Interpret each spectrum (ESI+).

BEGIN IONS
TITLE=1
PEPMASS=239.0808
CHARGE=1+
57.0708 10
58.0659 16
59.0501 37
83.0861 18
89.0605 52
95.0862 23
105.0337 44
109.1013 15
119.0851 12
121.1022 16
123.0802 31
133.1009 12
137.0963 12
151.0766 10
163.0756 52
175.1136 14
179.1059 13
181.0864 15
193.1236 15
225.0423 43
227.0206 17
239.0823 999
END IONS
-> Ion formula probably C14H11N2O2+. It comes off at 623 s. Collision energy 30.

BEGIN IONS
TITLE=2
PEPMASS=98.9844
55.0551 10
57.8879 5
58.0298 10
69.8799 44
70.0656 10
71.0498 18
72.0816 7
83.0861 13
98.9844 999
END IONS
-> No annotation. It comes off at 632 s. Collision energy 30.

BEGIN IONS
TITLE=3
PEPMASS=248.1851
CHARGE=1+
55.0257 159
58.0659 999 C3H8N+
59.0501 284 C3H7O+
97.0653 177 C6H9O+
109.1013 273 C8H13+
113.0601 161 C6H9O2+
123.1165 539 C9H15+
140.1439 638 C9H18N+
149.1335 226 C11H17+
161.0965 242
167.1430 985 C11H19O+
185.1544 714 C11H21O2+
195.1374 238
204.1398 164
230.1609 156
234.9913 172
END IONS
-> Ion formula probably C12H26NO4+. It comes off at 641 s. Collision energy 30.

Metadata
Source: Homo sapiens
Acquired on: Agilent 6545 QTOF
Preparation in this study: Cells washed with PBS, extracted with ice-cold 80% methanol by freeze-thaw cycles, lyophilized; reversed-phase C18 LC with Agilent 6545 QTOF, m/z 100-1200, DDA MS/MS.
Run details: extract: 80% methanol; material: breast cancer cells; genotype: control (empty vector); strain: MDA-MB-231; chromatography: Reversed phase; Agilent InfityLab Poroshell 120 SB-C18 (100 x 2.1mm, 2.7um)
Dataset: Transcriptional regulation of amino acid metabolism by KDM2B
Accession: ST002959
